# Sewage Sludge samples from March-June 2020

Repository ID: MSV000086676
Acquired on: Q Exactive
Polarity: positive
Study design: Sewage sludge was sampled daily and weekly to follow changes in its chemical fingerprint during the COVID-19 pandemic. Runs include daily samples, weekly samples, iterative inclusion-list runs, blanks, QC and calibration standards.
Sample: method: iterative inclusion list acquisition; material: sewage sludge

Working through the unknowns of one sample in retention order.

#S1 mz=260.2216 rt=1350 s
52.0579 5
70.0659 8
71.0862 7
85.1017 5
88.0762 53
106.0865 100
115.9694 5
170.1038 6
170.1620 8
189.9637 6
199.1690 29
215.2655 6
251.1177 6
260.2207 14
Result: [M+H]+ of C14H29NO3, probably N,N-bis(2-hydroxyethyl)decanamide, CCCCCCCCCC(=O)N(CCO)CCO. Class: Fatty Acyls.
Assigned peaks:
70.0659 = C4H8N+
71.0862 = C5H11+ (*CCCCC)
85.1017 = C6H13+ (*CCCCCC)
88.0762 = C4H10NO+
106.0865 = C4H12NO2+ (*N(CCO)CCO)
199.1690 = C12H23O2+ loss of C2H7NO
260.2207 = C14H30NO3+ precursor
Candidates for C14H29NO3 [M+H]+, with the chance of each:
N,N-bis(2-hydroxyethyl)decanamide, CCCCCCCCCC(=O)N(CCO)CCO (75%)
something else (25%)

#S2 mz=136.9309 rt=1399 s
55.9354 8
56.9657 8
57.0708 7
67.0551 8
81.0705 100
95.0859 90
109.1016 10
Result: No annotation.

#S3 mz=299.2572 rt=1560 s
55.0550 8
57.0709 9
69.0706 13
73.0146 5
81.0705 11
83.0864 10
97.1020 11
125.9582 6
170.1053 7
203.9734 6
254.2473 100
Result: C18H35O3+; most likely C18H34O3 as [M+H]+. No structure assigned. Some main peaks are unassigned, so the spectrum may be mixed.

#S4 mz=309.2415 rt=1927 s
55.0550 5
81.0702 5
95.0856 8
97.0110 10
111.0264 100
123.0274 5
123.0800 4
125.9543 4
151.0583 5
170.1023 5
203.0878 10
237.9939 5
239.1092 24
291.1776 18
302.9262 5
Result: Ion formula C19H33O3+; adduct and structure open. A better scan would help confirm this. Some main peaks are unassigned, so the spectrum may be mixed.

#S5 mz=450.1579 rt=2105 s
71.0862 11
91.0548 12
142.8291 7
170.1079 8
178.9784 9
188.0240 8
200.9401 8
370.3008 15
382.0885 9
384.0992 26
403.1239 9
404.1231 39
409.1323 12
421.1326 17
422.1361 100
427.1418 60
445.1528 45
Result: Fragments with one fitting formula: 91.0548 C7H7+, 71.0862 C5H11+.

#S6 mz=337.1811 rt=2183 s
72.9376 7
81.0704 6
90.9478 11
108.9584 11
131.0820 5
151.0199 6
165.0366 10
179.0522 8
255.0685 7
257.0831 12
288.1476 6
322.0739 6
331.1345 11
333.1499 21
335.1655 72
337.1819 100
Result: Reads as iron adduct ion (FeC18H33O2+).

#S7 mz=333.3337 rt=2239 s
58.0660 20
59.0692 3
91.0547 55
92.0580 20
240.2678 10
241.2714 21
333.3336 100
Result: Tentatively dodecyl-[(4-ethylphenyl)methyl]-dimethylazanium, CCCCCCCCCCCC[N+](C)(C)Cc1ccc(CC)cc1 or a related isomer (C23H42N, [M]+). The selected precursor is its M+1 isotope peak.

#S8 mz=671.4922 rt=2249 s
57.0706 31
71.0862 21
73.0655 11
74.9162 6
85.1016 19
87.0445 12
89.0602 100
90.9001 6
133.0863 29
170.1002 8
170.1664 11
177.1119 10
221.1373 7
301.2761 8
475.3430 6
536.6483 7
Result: Tentatively CCCCCCCCCCCCOCCOCCOCCOCCOCCOCCOCCOCCOCCOCCOCCO or a related isomer (C34H70O12, [M+H]+).
Assigned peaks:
57.0706 = C4H9+
71.0862 = C5H11+
73.0655 = C4H9O+
85.1016 = C6H13+
87.0445 = C4H7O2+
89.0602 = C4H9O2+
133.0863 = C6H13O3+
177.1119 = C8H17O4+
Candidates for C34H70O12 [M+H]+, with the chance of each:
CCCCCCCCCCCCOCCOCCOCCOCCOCCOCCOCCOCCOCCOCCOCCO (51%)
something else (49%)
